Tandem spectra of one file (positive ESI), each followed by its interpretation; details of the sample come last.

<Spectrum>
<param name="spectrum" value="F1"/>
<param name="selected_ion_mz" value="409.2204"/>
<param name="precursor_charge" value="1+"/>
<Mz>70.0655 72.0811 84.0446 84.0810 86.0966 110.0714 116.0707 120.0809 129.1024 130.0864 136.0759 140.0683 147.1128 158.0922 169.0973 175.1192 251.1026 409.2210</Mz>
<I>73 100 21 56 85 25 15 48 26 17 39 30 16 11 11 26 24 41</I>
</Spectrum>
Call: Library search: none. Formula: undetermined. By mass alone: 158.0922 C6H12N3O2+, 147.1128 C6H15N2O2+, 120.0809 C8H10N+, 116.0707 C5H10NO2+, 86.0966 C5H12N+, 84.0810 C5H10N+, 84.0446 C4H6NO+, 72.0811 C4H10N+, 70.0655 C4H8N+. Often a marker: 120.0809 (phenylalanine immonium), 86.0966 (leucine or isoleucine immonium), 84.0810 (lysine or pipecolate immonium); isomers are possible. Elutes at 2.0 min.

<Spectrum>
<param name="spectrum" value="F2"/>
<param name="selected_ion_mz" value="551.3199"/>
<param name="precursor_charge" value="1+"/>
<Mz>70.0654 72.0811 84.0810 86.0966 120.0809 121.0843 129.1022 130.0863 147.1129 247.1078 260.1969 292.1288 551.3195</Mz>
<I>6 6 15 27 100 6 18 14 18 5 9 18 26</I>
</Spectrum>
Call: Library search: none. Formula: undetermined. By mass alone: 147.1129 C6H15N2O2+, 120.0809 C8H10N+, 86.0966 C5H12N+, 84.0810 C5H10N+, 72.0811 C4H10N+, 70.0654 C4H8N+. Often a marker: 120.0809 (phenylalanine immonium), 86.0966 (leucine or isoleucine immonium); isomers are possible. Elutes at 1.8 min.

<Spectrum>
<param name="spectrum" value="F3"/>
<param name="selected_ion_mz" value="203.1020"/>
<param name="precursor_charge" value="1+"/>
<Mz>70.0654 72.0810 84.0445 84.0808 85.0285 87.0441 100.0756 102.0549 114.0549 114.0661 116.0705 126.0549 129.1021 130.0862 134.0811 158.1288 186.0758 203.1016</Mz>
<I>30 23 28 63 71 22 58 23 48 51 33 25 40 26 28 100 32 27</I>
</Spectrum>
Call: Ion formula probably C8H15N2O4+. Confidence 0.80. Elutes at 0.3 min.
Peaks:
m/z 70.0654 C4H8N+
m/z 72.0810 C4H10N+
m/z 84.0445 C4H6NO+
m/z 84.0808 C5H10N+
m/z 85.0285 C4H5O2+
m/z 87.0441 C4H7O2+
m/z 100.0756 C5H10NO+
m/z 102.0549 C4H8NO2+
m/z 114.0549 C5H8NO2+ (C3H7NO2 lost)
m/z 116.0705 C5H10NO2+ (C3H5NO2 lost)
m/z 126.0549 C6H8NO2+ (C2H7NO2 lost)
m/z 129.1021 C6H13N2O+ (C2H2O3 lost)
m/z 130.0862 C6H12NO2+ (C2H3NO2 lost)
m/z 134.0811 C5H12NO3+ (C3H3NO lost)
m/z 186.0758 C8H12NO4+ (NH3 lost)
m/z 203.1016 precursor

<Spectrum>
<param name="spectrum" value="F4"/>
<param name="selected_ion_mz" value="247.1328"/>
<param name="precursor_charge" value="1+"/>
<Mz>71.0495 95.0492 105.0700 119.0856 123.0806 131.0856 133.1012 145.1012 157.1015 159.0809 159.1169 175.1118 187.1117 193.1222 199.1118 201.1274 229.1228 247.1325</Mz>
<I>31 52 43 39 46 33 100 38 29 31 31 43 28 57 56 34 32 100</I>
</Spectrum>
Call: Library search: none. Formula: undetermined. Losses from the precursor: H2O to 229.1228, CH2O2 to 201.1274, C2H4O2 to 187.1117. By mass alone: 159.1169 C12H15+, 157.1015 C12H13+, 145.1012 C11H13+, 133.1012 C10H13+, 131.0856 C10H11+, 119.0856 C9H11+, 105.0700 C8H9+, 71.0495 C4H7O+. Elutes at 2.0 min.

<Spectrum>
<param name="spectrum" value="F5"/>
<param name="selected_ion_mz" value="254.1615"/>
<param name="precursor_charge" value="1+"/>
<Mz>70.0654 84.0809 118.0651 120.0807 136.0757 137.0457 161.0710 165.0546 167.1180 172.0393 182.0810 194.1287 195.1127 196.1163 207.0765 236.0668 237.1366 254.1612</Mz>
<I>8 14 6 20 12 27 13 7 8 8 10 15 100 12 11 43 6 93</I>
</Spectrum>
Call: C11H20N5O2+; most likely C11H19N5O2 as [M+H]+. No structure assigned. Confidence 0.74. Elutes at 0.5 min.
Candidates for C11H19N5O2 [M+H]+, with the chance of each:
Verpacamide A, NC(N)=NCCCC1NC(=O)C2CCCN2C1=O: 0.39
something else: 0.61
Peaks:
m/z 70.0654 C4H8N+
m/z 84.0809 C5H10N+
m/z 118.0651 C8H8N+
m/z 120.0807 C8H10N+
m/z 136.0757 C8H10NO+
m/z 137.0457 C5H5N4O+
m/z 161.0710 C9H9N2O+ (C2H11N3O lost)
m/z 167.1180 C9H15N2O+ (C2H5N3O lost)
m/z 194.1287 C10H16N3O+ (CH4N2O lost)
m/z 195.1127 C10H15N2O2+ (CH5N3 lost)
m/z 254.1612 precursor

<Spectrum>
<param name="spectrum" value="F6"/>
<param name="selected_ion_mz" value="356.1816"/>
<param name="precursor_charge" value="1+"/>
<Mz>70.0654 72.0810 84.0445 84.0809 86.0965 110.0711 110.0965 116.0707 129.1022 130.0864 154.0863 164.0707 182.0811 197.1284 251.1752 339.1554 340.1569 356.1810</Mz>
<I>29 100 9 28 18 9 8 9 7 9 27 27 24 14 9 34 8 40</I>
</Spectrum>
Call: Ion formula probably C16H26N3O6+. This ion alone may not settle the call. Confidence 0.71. Elutes at 0.7 min.
Peaks:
m/z 70.0654 C4H8N+
m/z 72.0810 C4H10N+
m/z 84.0445 C4H6NO+
m/z 84.0809 C5H10N+
m/z 86.0965 C5H12N+
m/z 110.0711 C5H8N3+
m/z 110.0965 C7H12N+
m/z 116.0707 C5H10NO2+
m/z 129.1022 C6H13N2O+
m/z 130.0864 C6H12NO2+
m/z 154.0863 C8H12NO2+
m/z 164.0707 C9H10NO2+
m/z 182.0811 C9H12NO3+
m/z 197.1284 C10H17N2O2+
m/z 251.1752 C14H23N2O2+
m/z 339.1554 C16H23N2O6+ (NH3 lost)
m/z 356.1810 precursor

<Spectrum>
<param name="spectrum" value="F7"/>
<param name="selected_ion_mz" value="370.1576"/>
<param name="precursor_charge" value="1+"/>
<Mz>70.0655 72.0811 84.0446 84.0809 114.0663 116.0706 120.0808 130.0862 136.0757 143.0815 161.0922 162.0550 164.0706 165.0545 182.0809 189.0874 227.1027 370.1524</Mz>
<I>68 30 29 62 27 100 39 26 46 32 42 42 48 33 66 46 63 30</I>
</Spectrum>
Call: C14H25N3NaO7+; most likely C14H25N3O7 as [M+Na]+. No structure assigned. This ion alone may not settle the call. Confidence 0.88. Elutes at 0.6 min.
Peaks:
m/z 70.0655 C4H8N+
m/z 72.0811 C4H10N+
m/z 84.0446 C4H6NO+
m/z 84.0809 C5H10N+
m/z 114.0663 C4H8N3O+
m/z 116.0706 C5H10NO2+
m/z 120.0808 C8H10N+
m/z 130.0862 C6H12NO2+
m/z 136.0757 C8H10NO+
m/z 143.0815 C6H11N2O2+
m/z 161.0922 C6H13N2O3+
m/z 162.0550 C9H8NO2+
m/z 164.0706 C9H10NO2+
m/z 165.0545 C9H9O3+
m/z 182.0809 C9H12NO3+
m/z 189.0874 C7H13N2O4+
m/z 227.1027 C10H15N2O4+

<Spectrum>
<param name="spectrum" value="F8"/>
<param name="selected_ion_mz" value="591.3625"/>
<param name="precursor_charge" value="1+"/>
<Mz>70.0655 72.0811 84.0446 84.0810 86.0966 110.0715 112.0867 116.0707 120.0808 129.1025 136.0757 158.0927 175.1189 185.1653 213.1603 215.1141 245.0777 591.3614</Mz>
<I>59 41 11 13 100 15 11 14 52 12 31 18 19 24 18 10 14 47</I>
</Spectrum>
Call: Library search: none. Formula: undetermined. By mass alone: 129.1025 C6H13N2O+, 120.0808 C8H10N+, 116.0707 C5H10NO2+, 112.0867 C5H10N3+, 86.0966 C5H12N+, 84.0810 C5H10N+, 84.0446 C4H6NO+, 72.0811 C4H10N+, 70.0655 C4H8N+. Often a marker: 120.0808 (phenylalanine immonium), 86.0966 (leucine or isoleucine immonium), 70.0655 (proline immonium); isomers are possible. Elutes at 2.1 min.

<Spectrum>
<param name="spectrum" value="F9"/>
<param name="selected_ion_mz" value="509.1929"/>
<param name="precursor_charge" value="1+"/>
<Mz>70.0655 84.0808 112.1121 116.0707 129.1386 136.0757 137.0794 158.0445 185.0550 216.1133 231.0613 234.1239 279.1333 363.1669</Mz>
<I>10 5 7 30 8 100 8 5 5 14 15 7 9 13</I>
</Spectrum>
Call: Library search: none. Formula: undetermined. By mass alone: 129.1386 C7H17N2+, 116.0707 C5H10NO2+, 112.1121 C7H14N+, 70.0655 C4H8N+. Elutes at 1.5 min.

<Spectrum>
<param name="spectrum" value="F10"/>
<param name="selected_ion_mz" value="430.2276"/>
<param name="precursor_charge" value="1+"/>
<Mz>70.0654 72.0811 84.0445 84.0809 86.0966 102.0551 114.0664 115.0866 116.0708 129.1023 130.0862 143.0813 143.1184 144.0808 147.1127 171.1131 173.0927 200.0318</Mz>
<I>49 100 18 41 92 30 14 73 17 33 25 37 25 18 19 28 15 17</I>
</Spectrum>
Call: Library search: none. Formula: undetermined. By mass alone: 147.1127 C6H15N2O2+, 144.0808 C10H10N+, 143.1184 C7H15N2O+, 143.0813 C6H11N2O2+, 116.0708 C5H10NO2+, 115.0866 C5H11N2O+, 102.0551 C4H8NO2+, 86.0966 C5H12N+, 84.0809 C5H10N+, 84.0445 C4H6NO+, 72.0811 C4H10N+, 70.0654 C4H8N+. Often a marker: 86.0966 (leucine or isoleucine immonium), 84.0809 (lysine or pipecolate immonium), 84.0445 (glutamate or glutamine fragment); isomers are possible. Elutes at 1.3 min.

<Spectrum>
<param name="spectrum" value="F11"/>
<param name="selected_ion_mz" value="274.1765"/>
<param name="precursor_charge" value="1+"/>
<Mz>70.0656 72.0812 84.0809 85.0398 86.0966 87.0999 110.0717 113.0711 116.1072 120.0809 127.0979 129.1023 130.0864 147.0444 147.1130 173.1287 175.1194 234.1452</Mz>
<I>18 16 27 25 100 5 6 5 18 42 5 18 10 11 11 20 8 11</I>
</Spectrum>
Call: Ion formula probably C12H24N3O4+. This ion alone may not settle the call. Confidence 0.59. Elutes at 1.5 min.
Peaks:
m/z 70.0656 C4H8N+
m/z 72.0812 C4H10N+
m/z 84.0809 C5H10N+
m/z 85.0398 C3H5N2O+
m/z 86.0966 C5H12N+
m/z 110.0717 C5H8N3+
m/z 113.0711 C5H9N2O+
m/z 116.1072 C6H14NO+
m/z 120.0809 C8H10N+
m/z 129.1023 C6H13N2O+
m/z 130.0864 C6H12NO2+
m/z 147.0444 C9H7O2+
m/z 147.1130 C6H15N2O2+
m/z 173.1287 C8H17N2O2+
m/z 234.1452 C9H20N3O4+ (C3H4 lost)

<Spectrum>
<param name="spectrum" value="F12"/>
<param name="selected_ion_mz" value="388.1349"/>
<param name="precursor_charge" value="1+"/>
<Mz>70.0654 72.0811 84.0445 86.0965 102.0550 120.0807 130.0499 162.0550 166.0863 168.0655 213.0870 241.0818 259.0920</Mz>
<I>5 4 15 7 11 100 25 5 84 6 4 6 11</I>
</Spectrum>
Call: Ion formula probably C15H22N3O9+. This scan alone may not settle the call. Confidence 0.85. Elutes at 0.5 min.
Peaks:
m/z 70.0654 C4H8N+
m/z 72.0811 C4H10N+
m/z 84.0445 C4H6NO+
m/z 86.0965 C5H12N+
m/z 102.0550 C4H8NO2+
m/z 120.0807 C8H10N+
m/z 130.0499 C5H8NO3+
m/z 162.0550 C9H8NO2+
m/z 166.0863 C9H12NO2+
m/z 168.0655 C8H10NO3+
m/z 213.0870 C9H13N2O4+
m/z 241.0818 C10H13N2O5+
m/z 259.0920 C10H15N2O6+

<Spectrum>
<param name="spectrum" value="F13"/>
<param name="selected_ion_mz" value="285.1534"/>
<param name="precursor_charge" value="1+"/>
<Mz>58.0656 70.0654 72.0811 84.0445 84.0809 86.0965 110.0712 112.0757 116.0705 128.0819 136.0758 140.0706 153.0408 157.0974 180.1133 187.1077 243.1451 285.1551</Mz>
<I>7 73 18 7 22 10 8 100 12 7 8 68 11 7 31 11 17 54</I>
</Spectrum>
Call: C12H21N4O4+; most likely C12H20N4O4 as [M+H]+. No structure assigned. Confidence 0.78. Elutes at 0.5 min.
Peaks:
m/z 58.0656 C3H8N+
m/z 70.0654 C4H8N+
m/z 72.0811 C4H10N+
m/z 84.0445 C4H6NO+
m/z 84.0809 C5H10N+
m/z 86.0965 C5H12N+
m/z 110.0712 C5H8N3+
m/z 112.0757 C6H10NO+
m/z 116.0705 C5H10NO2+
m/z 128.0819 C5H10N3O+
m/z 136.0758 C8H10NO+
m/z 140.0706 C7H10NO2+
m/z 153.0408 C5H5N4O2+
m/z 157.0974 C7H13N2O2+
m/z 180.1133 C9H14N3O+
m/z 187.1077 C8H15N2O3+ (C4H6N2O lost)
m/z 243.1451 C10H19N4O3+ (C2H2O lost)
m/z 285.1551 precursor

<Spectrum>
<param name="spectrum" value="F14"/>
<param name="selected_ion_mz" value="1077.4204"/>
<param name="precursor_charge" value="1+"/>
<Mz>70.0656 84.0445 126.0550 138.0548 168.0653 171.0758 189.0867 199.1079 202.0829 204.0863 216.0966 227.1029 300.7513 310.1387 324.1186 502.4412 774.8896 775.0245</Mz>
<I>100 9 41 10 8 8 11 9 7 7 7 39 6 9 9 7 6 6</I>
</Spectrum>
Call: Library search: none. Formula: undetermined. By mass alone: 171.0758 C7H11N2O3+, 84.0445 C4H6NO+, 70.0656 C4H8N+. Often a marker: 70.0656 (proline immonium); isomers are possible. Elutes at 0.9 min.

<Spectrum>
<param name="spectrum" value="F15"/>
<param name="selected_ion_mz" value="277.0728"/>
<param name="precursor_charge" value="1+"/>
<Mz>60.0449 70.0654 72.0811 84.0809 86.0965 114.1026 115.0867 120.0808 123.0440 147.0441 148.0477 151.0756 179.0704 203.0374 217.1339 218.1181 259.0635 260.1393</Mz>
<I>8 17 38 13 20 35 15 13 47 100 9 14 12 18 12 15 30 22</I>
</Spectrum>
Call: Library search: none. Ranked ion formulas (unconfirmed): C13H14N2O3P+, score 0.61. If right, neutral C13H13N2O3P, [M+H]+. Assuming C13H14N2O3P+: peaks explained: 120.0808 C8H10N+, 84.0809 C5H10N+, 70.0654 C4H8N+. Losses from the precursor: H2O to 259.0635. Elutes at 1.8 min.

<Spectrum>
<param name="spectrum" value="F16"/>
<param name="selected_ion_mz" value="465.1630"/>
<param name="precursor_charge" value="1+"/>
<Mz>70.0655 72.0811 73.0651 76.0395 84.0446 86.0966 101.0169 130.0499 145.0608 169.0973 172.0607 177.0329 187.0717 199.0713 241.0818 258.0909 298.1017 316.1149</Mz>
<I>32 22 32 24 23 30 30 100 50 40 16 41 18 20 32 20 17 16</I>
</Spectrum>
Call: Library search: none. Ranked ion formulas (unconfirmed): C23H26N2NaO7+, score 0.09. By mass alone: 145.0608 C5H9N2O3+, 130.0499 C5H8NO3+, 86.0966 C5H12N+, 84.0446 C4H6NO+, 76.0395 C2H6NO2+, 73.0651 C4H9O+, 72.0811 C4H10N+, 70.0655 C4H8N+. Often a marker: 86.0966 (leucine or isoleucine immonium), 84.0446 (glutamate or glutamine fragment), 70.0655 (proline immonium); isomers are possible. Elutes at 1.5 min.

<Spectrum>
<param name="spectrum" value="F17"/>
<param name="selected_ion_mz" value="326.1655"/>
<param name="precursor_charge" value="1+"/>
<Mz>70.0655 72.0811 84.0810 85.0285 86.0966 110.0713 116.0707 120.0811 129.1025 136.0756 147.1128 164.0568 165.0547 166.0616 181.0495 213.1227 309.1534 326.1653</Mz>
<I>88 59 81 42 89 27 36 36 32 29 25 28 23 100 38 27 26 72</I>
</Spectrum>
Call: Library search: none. Formula: undetermined. By mass alone: 147.1128 C6H15N2O2+, 129.1025 C6H13N2O+, 120.0811 C8H10N+, 116.0707 C5H10NO2+, 86.0966 C5H12N+, 85.0285 C4H5O2+, 84.0810 C5H10N+, 72.0811 C4H10N+, 70.0655 C4H8N+. Often a marker: 120.0811 (phenylalanine immonium), 86.0966 (leucine or isoleucine immonium), 84.0810 (lysine or pipecolate immonium); isomers are possible. Elutes at 1.1 min.

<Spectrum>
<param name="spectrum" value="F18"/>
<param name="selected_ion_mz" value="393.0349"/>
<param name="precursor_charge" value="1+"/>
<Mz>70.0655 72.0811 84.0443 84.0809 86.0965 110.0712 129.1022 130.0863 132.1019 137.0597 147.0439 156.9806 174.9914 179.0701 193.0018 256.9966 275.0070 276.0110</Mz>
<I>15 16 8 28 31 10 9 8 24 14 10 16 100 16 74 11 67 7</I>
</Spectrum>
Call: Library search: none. Ranked ion formulas (unconfirmed): C11H13N4O10S+, score 0.14. By mass alone: 86.0965 C5H12N+, 84.0809 C5H10N+, 84.0443 C4H6NO+, 72.0811 C4H10N+, 70.0655 C4H8N+. Often a marker: 86.0965 (leucine or isoleucine immonium), 84.0809 (lysine or pipecolate immonium); isomers are possible. Elutes at 0.4 min.

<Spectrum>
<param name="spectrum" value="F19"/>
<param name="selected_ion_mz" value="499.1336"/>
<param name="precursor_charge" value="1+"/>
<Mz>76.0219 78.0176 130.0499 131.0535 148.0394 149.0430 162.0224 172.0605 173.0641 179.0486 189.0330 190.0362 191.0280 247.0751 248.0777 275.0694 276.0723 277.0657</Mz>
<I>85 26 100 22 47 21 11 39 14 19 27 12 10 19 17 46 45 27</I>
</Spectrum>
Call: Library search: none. Formula: undetermined. By mass alone: 130.0499 C5H8NO3+. Elutes at 2.2 min.

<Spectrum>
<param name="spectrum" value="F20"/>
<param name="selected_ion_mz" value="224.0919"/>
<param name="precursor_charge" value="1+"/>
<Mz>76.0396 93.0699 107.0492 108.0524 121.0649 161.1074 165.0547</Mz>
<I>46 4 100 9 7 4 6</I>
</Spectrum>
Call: [M+H]+ of C11H13NO4; best candidate, uncertain: 2-[3-(4-hydroxyphenyl)propanoylamino]acetic acid, O=C(O)CNC(=O)CCc1ccc(O)cc1. Confidence 0.53. Elutes at 1.3 min.
Candidates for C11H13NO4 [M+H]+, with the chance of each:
2-[3-(4-hydroxyphenyl)propanoylamino]acetic acid, O=C(O)CNC(=O)CCc1ccc(O)cc1: 0.53
something else: 0.47
Peaks:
m/z 76.0396 C2H6NO2+
m/z 93.0699 C7H9+
m/z 107.0492 C7H7O+
m/z 121.0649 C8H9O+
m/z 165.0547 C9H9O3+ (C2H5NO lost)

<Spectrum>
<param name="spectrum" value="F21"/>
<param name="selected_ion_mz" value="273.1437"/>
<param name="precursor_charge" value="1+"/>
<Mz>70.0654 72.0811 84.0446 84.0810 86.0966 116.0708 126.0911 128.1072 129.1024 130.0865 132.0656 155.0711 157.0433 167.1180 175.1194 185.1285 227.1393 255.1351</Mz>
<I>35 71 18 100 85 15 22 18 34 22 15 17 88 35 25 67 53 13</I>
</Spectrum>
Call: C12H21N2O5+; most likely C12H20N2O5 as [M+H]+. No structure assigned. Confidence 0.88. Elutes at 0.8 min.
Peaks:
m/z 70.0654 C4H8N+
m/z 72.0811 C4H10N+
m/z 84.0446 C4H6NO+
m/z 84.0810 C5H10N+
m/z 86.0966 C5H12N+
m/z 116.0708 C5H10NO2+
m/z 126.0911 C7H12NO+
m/z 128.1072 C7H14NO+
m/z 129.1024 C6H13N2O+
m/z 130.0865 C6H12NO2+
m/z 132.0656 C5H10NO3+
m/z 155.0711 C8H11O3+
m/z 167.1180 C9H15N2O+
m/z 185.1285 C9H17N2O2+ (C3H4O3 lost)
m/z 227.1393 C11H19N2O3+ (CH2O2 lost)
m/z 255.1351 C12H19N2O4+ (H2O lost)

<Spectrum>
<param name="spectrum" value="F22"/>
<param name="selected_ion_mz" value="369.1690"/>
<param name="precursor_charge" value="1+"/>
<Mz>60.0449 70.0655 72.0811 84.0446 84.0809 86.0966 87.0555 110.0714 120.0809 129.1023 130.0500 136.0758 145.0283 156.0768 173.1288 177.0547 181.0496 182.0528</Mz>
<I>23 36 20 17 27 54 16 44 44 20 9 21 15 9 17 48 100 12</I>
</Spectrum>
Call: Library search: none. Formula: undetermined. By mass alone: 130.0500 C5H8NO3+, 120.0809 C8H10N+, 87.0555 C3H7N2O+, 86.0966 C5H12N+, 84.0809 C5H10N+, 84.0446 C4H6NO+, 72.0811 C4H10N+, 70.0655 C4H8N+, 60.0449 C2H6NO+. Often a marker: 120.0809 (phenylalanine immonium), 86.0966 (leucine or isoleucine immonium), 84.0809 (lysine or pipecolate immonium); isomers are possible. Elutes at 2.2 min.

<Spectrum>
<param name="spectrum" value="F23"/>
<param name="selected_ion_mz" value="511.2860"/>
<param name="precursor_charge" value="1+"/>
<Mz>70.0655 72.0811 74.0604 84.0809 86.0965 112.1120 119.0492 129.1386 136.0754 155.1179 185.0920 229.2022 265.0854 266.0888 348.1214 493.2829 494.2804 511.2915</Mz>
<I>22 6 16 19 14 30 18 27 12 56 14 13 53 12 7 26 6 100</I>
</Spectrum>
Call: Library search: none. Formula: undetermined. By mass alone: 129.1386 C7H17N2+, 112.1120 C7H14N+, 86.0965 C5H12N+, 84.0809 C5H10N+, 74.0604 C3H8NO+, 72.0811 C4H10N+, 70.0655 C4H8N+. Often a marker: 86.0965 (leucine or isoleucine immonium), 84.0809 (lysine or pipecolate immonium), 70.0655 (proline immonium); isomers are possible. Elutes at 0.7 min.

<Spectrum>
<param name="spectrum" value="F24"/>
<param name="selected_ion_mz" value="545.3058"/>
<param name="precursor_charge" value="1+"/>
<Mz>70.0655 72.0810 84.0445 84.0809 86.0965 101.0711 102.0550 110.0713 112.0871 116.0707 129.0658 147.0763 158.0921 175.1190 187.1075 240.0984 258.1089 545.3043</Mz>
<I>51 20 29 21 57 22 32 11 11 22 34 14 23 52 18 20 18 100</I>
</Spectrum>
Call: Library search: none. Formula: undetermined. By mass alone: 158.0921 C6H12N3O2+, 147.0763 C5H11N2O3+, 129.0658 C5H9N2O2+, 116.0707 C5H10NO2+, 102.0550 C4H8NO2+, 101.0711 C4H9N2O+, 86.0965 C5H12N+, 84.0809 C5H10N+, 84.0445 C4H6NO+, 72.0810 C4H10N+, 70.0655 C4H8N+. Often a marker: 86.0965 (leucine or isoleucine immonium), 84.0809 (lysine or pipecolate immonium), 84.0445 (glutamate or glutamine fragment); isomers are possible. Elutes at 0.5 min.

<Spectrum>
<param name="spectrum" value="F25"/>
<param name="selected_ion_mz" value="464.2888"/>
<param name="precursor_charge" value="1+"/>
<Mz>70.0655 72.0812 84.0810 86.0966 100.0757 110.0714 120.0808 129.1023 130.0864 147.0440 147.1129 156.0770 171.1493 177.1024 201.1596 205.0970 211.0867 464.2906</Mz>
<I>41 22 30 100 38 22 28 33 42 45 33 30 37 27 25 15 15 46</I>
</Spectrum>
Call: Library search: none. Formula: undetermined. By mass alone: 147.1129 C6H15N2O2+, 120.0808 C8H10N+, 86.0966 C5H12N+, 84.0810 C5H10N+, 72.0812 C4H10N+, 70.0655 C4H8N+. Often a marker: 120.0808 (phenylalanine immonium), 86.0966 (leucine or isoleucine immonium), 84.0810 (lysine or pipecolate immonium); isomers are possible. Elutes at 1.8 min.

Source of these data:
Organism: Mus musculus
Mass spectrometer: Q Exactive
Preparation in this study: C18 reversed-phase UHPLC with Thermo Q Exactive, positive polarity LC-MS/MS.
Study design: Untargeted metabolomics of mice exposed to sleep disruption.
Treatment: sleep disruption (group not specified)
Method: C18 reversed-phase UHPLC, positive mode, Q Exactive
Strain: C57BL/6N
Dataset: ONR MouseStudy
